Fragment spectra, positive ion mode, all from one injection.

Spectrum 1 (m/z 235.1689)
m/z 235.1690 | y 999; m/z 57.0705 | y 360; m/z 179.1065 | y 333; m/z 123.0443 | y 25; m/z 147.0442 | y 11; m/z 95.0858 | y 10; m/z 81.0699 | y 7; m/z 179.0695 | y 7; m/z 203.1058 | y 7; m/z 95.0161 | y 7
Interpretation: [M+H]+ of C15H22O2, probably 3,5-Ditert-butyl-4-hydroxybenzaldehyde, CC(C)(C)c1cc(C=O)cc(C(C)(C)C)c1O. Confidence 0.88. Retention time: 5.8 min.
Structure candidates for C15H22O2 [M+H]+, most likely first: 3,5-Ditert-butyl-4-hydroxybenzaldehyde, CC(C)(C)c1cc(C=O)cc(C(C)(C)C)c1O, p=0.88; 3,5-Di-tert-butylsalicylaldehyde, CC(C)(C)c1cc(C=O)c(O)c(C(C)(C)C)c1, p=0.06; other, p=0.06
Peak formulas, by exact mass: 57.0705: C4H9+ (loss of C11H14O2); 123.0443: C7H7O2+ (loss of C8H16); 179.1065: C11H15O2+ (loss of C4H8); 235.1690: C15H23O2+ (precursor)

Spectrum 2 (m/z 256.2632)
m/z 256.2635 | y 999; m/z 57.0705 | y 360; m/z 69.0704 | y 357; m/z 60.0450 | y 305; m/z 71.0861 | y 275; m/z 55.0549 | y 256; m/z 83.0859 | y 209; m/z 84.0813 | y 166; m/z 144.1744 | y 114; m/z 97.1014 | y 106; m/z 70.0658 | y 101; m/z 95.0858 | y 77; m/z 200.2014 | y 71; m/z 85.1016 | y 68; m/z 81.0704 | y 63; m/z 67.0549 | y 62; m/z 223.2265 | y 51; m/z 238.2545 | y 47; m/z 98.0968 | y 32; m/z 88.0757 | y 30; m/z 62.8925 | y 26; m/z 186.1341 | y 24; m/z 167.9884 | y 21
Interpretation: Likely formula C16H33NO ([M+H]+, ion C16H34NO+). Confidence 0.84. Retention time: 5.9 min.
Peak formulas, by exact mass: 55.0549: C4H7+; 57.0705: C4H9+ (loss of C12H25NO); 60.0450: C2H6NO+ (loss of C14H28); 67.0549: C5H7+ (loss of C11H27NO); 69.0704: C5H9+ (loss of C11H25NO); 70.0658: C4H8N+ (loss of C12H26O); 71.0861: C5H11+ (loss of C11H23NO); 81.0704: C6H9+ (loss of C10H25NO); 83.0859: C6H11+ (loss of C10H23NO); 84.0813: C5H10N+ (loss of C11H24O); 85.1016: C6H13+ (loss of C10H21NO); 88.0757: C4H10NO+ (loss of C12H24); 95.0858: C7H11+ (loss of C9H23NO); 97.1014: C7H13+ (loss of C9H21NO); 98.0968: C6H12N+ (loss of C10H22O); 144.1744: C9H22N+ (loss of C7H12O); 200.2014: C12H26NO+ (loss of C4H8); 256.2635: C16H34NO+ (precursor)

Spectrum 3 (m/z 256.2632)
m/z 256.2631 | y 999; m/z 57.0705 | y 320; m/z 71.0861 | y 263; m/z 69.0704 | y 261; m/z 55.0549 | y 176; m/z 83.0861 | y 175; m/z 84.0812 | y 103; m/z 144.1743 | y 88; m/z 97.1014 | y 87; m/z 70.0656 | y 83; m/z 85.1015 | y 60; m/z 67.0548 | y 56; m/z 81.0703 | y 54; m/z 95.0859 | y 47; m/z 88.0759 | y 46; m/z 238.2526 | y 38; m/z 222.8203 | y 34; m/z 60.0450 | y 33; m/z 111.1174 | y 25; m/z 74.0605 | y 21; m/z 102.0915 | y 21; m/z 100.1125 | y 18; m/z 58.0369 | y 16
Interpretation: Likely formula C16H33NO ([M+H]+, ion C16H34NO+). Confidence 0.85. Retention time: 6.0 min.
Peak formulas, by exact mass: 55.0549: C4H7+; 57.0705: C4H9+ (loss of C12H25NO); 60.0450: C2H6NO+ (loss of C14H28); 67.0548: C5H7+ (loss of C11H27NO); 69.0704: C5H9+ (loss of C11H25NO); 70.0656: C4H8N+ (loss of C12H26O); 71.0861: C5H11+ (loss of C11H23NO); 74.0605: C3H8NO+ (loss of C13H26); 81.0703: C6H9+ (loss of C10H25NO); 83.0861: C6H11+ (loss of C10H23NO); 84.0812: C5H10N+ (loss of C11H24O); 85.1015: C6H13+ (loss of C10H21NO); 88.0759: C4H10NO+ (loss of C12H24); 95.0859: C7H11+ (loss of C9H23NO); 97.1014: C7H13+ (loss of C9H21NO); 100.1125: C6H14N+ (loss of C10H20O); 102.0915: C5H12NO+ (loss of C11H22); 111.1174: C8H15+ (loss of C8H19NO); 144.1743: C9H22N+ (loss of C7H12O); 238.2526: C16H32N+ (loss of H2O); 256.2631: C16H34NO+ (precursor)

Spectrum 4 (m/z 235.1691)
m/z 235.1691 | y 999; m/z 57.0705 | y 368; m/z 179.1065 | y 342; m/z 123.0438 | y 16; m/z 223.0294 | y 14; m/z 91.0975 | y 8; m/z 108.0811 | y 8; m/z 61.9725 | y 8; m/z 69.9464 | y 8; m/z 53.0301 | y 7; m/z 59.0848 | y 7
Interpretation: [M+H]+ of C15H22O2, probably 3,5-Ditert-butyl-4-hydroxybenzaldehyde, CC(C)(C)c1cc(C=O)cc(C(C)(C)C)c1O. Confidence 0.88. Retention time: 6.0 min.
Structure candidates for C15H22O2 [M+H]+, most likely first: 3,5-Ditert-butyl-4-hydroxybenzaldehyde, CC(C)(C)c1cc(C=O)cc(C(C)(C)C)c1O, p=0.88; 3,5-Di-tert-butylsalicylaldehyde, CC(C)(C)c1cc(C=O)c(O)c(C(C)(C)C)c1, p=0.06; other, p=0.06
Peak formulas, by exact mass: 57.0705: C4H9+ (loss of C11H14O2); 123.0438: C7H7O2+ (loss of C8H16); 179.1065: C11H15O2+ (loss of C4H8); 235.1691: C15H23O2+ (precursor)

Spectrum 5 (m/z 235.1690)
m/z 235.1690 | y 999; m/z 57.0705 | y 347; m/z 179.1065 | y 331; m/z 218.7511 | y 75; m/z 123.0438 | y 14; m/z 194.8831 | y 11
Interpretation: [M+H]+ of C15H22O2, probably 3,5-Ditert-butyl-4-hydroxybenzaldehyde, CC(C)(C)c1cc(C=O)cc(C(C)(C)C)c1O. Confidence 0.88. Retention time: 6.1 min.
Structure candidates for C15H22O2 [M+H]+, most likely first: 3,5-Ditert-butyl-4-hydroxybenzaldehyde, CC(C)(C)c1cc(C=O)cc(C(C)(C)C)c1O, p=0.88; 3,5-Di-tert-butylsalicylaldehyde, CC(C)(C)c1cc(C=O)c(O)c(C(C)(C)C)c1, p=0.06; other, p=0.06
Peak formulas, by exact mass: 57.0705: C4H9+ (loss of C11H14O2); 123.0438: C7H7O2+ (loss of C8H16); 179.1065: C11H15O2+ (loss of C4H8); 235.1690: C15H23O2+ (precursor)

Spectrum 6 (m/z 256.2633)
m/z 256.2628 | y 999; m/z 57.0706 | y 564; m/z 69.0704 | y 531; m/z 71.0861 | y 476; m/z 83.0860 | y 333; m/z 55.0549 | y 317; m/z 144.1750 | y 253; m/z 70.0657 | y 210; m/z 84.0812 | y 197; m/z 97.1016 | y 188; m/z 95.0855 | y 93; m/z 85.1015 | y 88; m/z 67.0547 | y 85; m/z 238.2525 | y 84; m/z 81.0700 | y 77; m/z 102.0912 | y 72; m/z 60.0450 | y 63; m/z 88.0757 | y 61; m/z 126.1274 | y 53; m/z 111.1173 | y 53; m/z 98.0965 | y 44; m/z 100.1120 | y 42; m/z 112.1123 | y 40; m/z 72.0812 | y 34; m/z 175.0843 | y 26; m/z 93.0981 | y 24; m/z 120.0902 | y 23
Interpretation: Likely formula C16H33NO ([M+H]+, ion C16H34NO+). Confidence 0.85. Retention time: 6.1 min.
Peak formulas, by exact mass: 55.0549: C4H7+; 57.0706: C4H9+ (loss of C12H25NO); 60.0450: C2H6NO+ (loss of C14H28); 67.0547: C5H7+ (loss of C11H27NO); 69.0704: C5H9+ (loss of C11H25NO); 70.0657: C4H8N+ (loss of C12H26O); 71.0861: C5H11+ (loss of C11H23NO); 72.0812: C4H10N+ (loss of C12H24O); 81.0700: C6H9+ (loss of C10H25NO); 83.0860: C6H11+ (loss of C10H23NO); 84.0812: C5H10N+ (loss of C11H24O); 85.1015: C6H13+ (loss of C10H21NO); 88.0757: C4H10NO+ (loss of C12H24); 95.0855: C7H11+ (loss of C9H23NO); 97.1016: C7H13+ (loss of C9H21NO); 98.0965: C6H12N+ (loss of C10H22O); 100.1120: C6H14N+ (loss of C10H20O); 102.0912: C5H12NO+ (loss of C11H22); 111.1173: C8H15+ (loss of C8H19NO); 112.1123: C7H14N+ (loss of C9H20O); 126.1274: C8H16N+ (loss of C8H18O); 144.1750: C9H22N+ (loss of C7H12O); 238.2525: C16H32N+ (loss of H2O); 256.2628: C16H34NO+ (precursor)

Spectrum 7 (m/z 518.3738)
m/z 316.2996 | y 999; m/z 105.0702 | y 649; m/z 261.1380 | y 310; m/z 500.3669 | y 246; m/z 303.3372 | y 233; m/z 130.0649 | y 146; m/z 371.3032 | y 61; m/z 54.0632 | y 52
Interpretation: Fragments with one fitting formula: 130.0649 C9H8N+, 105.0702 C8H9+. Retention time: 6.1 min.

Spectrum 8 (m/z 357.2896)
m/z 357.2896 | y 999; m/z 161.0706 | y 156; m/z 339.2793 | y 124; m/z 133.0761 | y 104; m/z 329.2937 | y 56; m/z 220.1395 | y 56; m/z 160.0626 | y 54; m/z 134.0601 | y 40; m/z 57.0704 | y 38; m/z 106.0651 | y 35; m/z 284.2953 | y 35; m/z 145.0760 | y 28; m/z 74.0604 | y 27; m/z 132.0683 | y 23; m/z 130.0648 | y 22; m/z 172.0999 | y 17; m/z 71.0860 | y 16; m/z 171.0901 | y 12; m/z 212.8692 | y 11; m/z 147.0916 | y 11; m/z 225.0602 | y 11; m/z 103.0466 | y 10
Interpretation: Ion formula probably C23H37N2O+. Confidence 0.67. Retention time: 6.1 min.
Peak formulas, by exact mass: 57.0704: C4H9+; 71.0860: C5H11+; 74.0604: C3H8NO+; 106.0651: C7H8N+; 130.0648: C9H8N+; 132.0683: C8H8N2+•; 133.0761: C8H9N2+; 134.0601: C8H8NO+; 145.0760: C9H9N2+; 147.0916: C9H11N2+; 160.0626: C9H8N2O+•; 161.0706: C9H9N2O+ (loss of C14H28); 172.0999: C11H12N2+•; 339.2793: C23H35N2+ (loss of H2O); 357.2896: C23H37N2O+ (precursor)

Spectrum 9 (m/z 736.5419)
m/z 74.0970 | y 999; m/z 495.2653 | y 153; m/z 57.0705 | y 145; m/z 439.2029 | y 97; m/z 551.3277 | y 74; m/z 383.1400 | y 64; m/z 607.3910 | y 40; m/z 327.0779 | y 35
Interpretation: Fragments with one fitting formula: 74.0970 C4H12N+. Tentative formulas, best first: C46H75NO4P+ (87% of fragment height). Retention time: 6.1 min.

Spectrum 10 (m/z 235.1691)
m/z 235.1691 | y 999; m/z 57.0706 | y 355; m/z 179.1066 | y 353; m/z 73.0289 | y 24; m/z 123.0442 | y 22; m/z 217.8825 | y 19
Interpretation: [M+H]+ of C15H22O2, probably 3,5-Ditert-butyl-4-hydroxybenzaldehyde, CC(C)(C)c1cc(C=O)cc(C(C)(C)C)c1O. Confidence 0.88. Retention time: 6.2 min.
Structure candidates for C15H22O2 [M+H]+, most likely first: 3,5-Ditert-butyl-4-hydroxybenzaldehyde, CC(C)(C)c1cc(C=O)cc(C(C)(C)C)c1O, p=0.88; 3,5-Di-tert-butylsalicylaldehyde, CC(C)(C)c1cc(C=O)c(O)c(C(C)(C)C)c1, p=0.06; other, p=0.06
Peak formulas, by exact mass: 57.0706: C4H9+ (loss of C11H14O2); 73.0289: C3H5O2+ (loss of C12H18); 123.0442: C7H7O2+ (loss of C8H16); 179.1066: C11H15O2+ (loss of C4H8); 235.1691: C15H23O2+ (precursor)

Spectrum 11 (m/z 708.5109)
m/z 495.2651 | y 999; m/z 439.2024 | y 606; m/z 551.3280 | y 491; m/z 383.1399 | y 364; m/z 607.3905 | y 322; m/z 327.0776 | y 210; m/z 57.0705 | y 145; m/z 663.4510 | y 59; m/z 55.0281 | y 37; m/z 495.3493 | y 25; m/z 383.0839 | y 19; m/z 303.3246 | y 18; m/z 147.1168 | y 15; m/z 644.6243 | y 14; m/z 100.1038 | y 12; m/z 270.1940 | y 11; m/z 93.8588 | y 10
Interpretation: Tentative formulas, best first: C44H71NO4P+ (74% of fragment height). Retention time: 6.2 min.

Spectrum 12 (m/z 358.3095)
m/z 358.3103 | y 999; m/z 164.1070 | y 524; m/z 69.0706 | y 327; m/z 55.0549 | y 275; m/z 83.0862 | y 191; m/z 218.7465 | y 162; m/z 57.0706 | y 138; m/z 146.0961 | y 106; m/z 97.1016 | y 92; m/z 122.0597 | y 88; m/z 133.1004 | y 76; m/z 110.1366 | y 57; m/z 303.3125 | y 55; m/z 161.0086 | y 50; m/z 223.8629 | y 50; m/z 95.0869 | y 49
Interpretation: Ion formula probably C24H40NO+. This ion alone may not settle the call. Confidence 0.58. Retention time: 6.2 min.
Peak formulas, by exact mass: 55.0549: C4H7+; 57.0706: C4H9+; 69.0706: C5H9+; 83.0862: C6H11+; 97.1016: C7H13+; 122.0597: C7H8NO+; 133.1004: C10H13+; 146.0961: C10H12N+; 164.1070: C10H14NO+ (loss of C14H26); 358.3103: C24H40NO+ (precursor)

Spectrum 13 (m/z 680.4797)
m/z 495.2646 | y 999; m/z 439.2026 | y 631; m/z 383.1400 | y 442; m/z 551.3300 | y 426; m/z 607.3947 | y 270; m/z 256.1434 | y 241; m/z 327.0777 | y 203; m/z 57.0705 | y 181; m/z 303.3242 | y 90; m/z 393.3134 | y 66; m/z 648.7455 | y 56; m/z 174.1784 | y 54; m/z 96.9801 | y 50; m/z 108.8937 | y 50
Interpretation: The ion is C42H67NO4P+. Confidence 0.94. Retention time: 6.2 min.
Peak formulas, by exact mass: 57.0705: C4H9+; 327.0777: C18H16O4P+; 383.1400: C22H24O4P+; 393.3134: C21H46O4P+; 439.2026: C26H32O4P+; 551.3300: C34H48O4P+ (loss of C8H19N)

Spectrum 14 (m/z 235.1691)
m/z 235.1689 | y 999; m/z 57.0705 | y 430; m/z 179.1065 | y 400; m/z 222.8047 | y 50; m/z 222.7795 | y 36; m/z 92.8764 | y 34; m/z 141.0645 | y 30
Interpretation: Tentatively 3,5-Ditert-butyl-4-hydroxybenzaldehyde, CC(C)(C)c1cc(C=O)cc(C(C)(C)C)c1O (C15H22O2, [M+H]+). Confidence 0.53. Retention time: 6.2 min.
Structure candidates for C15H22O2 [M+H]+, most likely first: 3,5-Ditert-butyl-4-hydroxybenzaldehyde, CC(C)(C)c1cc(C=O)cc(C(C)(C)C)c1O, p=0.53; 3,5-Di-tert-butylsalicylaldehyde, CC(C)(C)c1cc(C=O)c(O)c(C(C)(C)C)c1, p=0.05; other, p=0.42
Peak formulas, by exact mass: 57.0705: C4H9+ (loss of C11H14O2); 179.1065: C11H15O2+ (loss of C4H8); 235.1689: C15H23O2+ (precursor)

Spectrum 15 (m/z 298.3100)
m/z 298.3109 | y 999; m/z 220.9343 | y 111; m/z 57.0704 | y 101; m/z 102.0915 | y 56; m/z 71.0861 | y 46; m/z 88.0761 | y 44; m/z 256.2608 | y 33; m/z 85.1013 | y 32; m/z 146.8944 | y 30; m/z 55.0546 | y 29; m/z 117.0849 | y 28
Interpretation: Likely formula C19H39NO ([M+H]+, ion C19H40NO+). Confidence 0.96. Retention time: 6.3 min.
Structure candidates for C19H39NO [M+H]+, most likely first: 4-pentadecylmorpholine, CCCCCCCCCCCCCCCN1CCOCC1, p=0.46; Hexadecanoic acid propylamide, CCCCCCCCCCCCCCCC(=O)NCCC, p=0.05; other, p=0.49
Peak formulas, by exact mass: 55.0546: C4H7+; 57.0704: C4H9+; 71.0861: C5H11+; 85.1013: C6H13+; 88.0761: C4H10NO+; 102.0915: C5H12NO+ (loss of C14H28); 298.3109: C19H40NO+ (precursor)

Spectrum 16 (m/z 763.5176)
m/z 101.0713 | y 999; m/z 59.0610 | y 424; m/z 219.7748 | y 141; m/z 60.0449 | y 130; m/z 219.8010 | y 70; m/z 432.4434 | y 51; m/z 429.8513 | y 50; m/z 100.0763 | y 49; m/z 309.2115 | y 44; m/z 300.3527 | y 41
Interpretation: Fragments with one fitting formula: 101.0713 C4H9N2O+, 60.0449 C2H6NO+. Retention time: 6.3 min.

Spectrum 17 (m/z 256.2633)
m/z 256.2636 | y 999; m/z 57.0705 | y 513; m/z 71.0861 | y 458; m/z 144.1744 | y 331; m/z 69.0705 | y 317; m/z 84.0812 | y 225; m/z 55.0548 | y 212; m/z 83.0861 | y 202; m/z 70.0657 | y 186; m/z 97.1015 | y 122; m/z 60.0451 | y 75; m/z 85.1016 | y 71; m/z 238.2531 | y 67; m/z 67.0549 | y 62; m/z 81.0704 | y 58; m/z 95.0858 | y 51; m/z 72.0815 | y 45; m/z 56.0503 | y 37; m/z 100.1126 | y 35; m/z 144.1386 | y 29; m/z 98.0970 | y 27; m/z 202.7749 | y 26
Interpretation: Likely formula C16H33NO ([M+H]+, ion C16H34NO+). Confidence 0.85. Retention time: 6.3 min.
Peak formulas, by exact mass: 55.0548: C4H7+; 56.0503: C3H6N+; 57.0705: C4H9+ (loss of C12H25NO); 60.0451: C2H6NO+ (loss of C14H28); 67.0549: C5H7+ (loss of C11H27NO); 69.0705: C5H9+ (loss of C11H25NO); 70.0657: C4H8N+ (loss of C12H26O); 71.0861: C5H11+ (loss of C11H23NO); 72.0815: C4H10N+ (loss of C12H24O); 81.0704: C6H9+ (loss of C10H25NO); 83.0861: C6H11+ (loss of C10H23NO); 84.0812: C5H10N+ (loss of C11H24O); 85.1016: C6H13+ (loss of C10H21NO); 95.0858: C7H11+ (loss of C9H23NO); 97.1015: C7H13+ (loss of C9H21NO); 98.0970: C6H12N+ (loss of C10H22O); 100.1126: C6H14N+ (loss of C10H20O); 144.1386: C8H18NO+ (loss of C8H16); 144.1744: C9H22N+ (loss of C7H12O); 238.2531: C16H32N+ (loss of H2O); 256.2636: C16H34NO+ (precursor)

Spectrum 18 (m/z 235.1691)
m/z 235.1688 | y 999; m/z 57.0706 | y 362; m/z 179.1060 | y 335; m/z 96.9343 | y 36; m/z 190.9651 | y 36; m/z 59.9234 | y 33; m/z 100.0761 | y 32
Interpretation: Tentatively 3,5-Ditert-butyl-4-hydroxybenzaldehyde, CC(C)(C)c1cc(C=O)cc(C(C)(C)C)c1O (C15H22O2, [M+H]+). Confidence 0.52. Retention time: 6.3 min.
Structure candidates for C15H22O2 [M+H]+, most likely first: 3,5-Ditert-butyl-4-hydroxybenzaldehyde, CC(C)(C)c1cc(C=O)cc(C(C)(C)C)c1O, p=0.52; 3,5-Di-tert-butylsalicylaldehyde, CC(C)(C)c1cc(C=O)c(O)c(C(C)(C)C)c1, p=0.05; other, p=0.43
Peak formulas, by exact mass: 57.0706: C4H9+ (loss of C11H14O2); 179.1060: C11H15O2+ (loss of C4H8); 235.1688: C15H23O2+ (precursor)

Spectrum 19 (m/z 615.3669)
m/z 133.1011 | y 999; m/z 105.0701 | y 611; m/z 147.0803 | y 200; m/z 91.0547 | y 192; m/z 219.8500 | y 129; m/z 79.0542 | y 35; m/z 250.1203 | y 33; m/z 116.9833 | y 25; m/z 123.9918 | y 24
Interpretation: Tentative formulas, best first: C39H51O6+ (82% of fragment height). The first would be C39H50O6 as [M+H]+. If C39H51O6+: assigned ions: 147.0803 C10H11O+, 133.1011 C10H13+, 105.0701 C8H9+, 91.0547 C7H7+. Retention time: 6.4 min.

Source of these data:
Sample origin: Pseudomonas donghuensis
Instrument: Q Exactive HF
Genotype: wild type
Strain: SVBP6
Title: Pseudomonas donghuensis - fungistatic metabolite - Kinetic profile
Tags: Natural compounds, rhizobacteria, Membrane protein
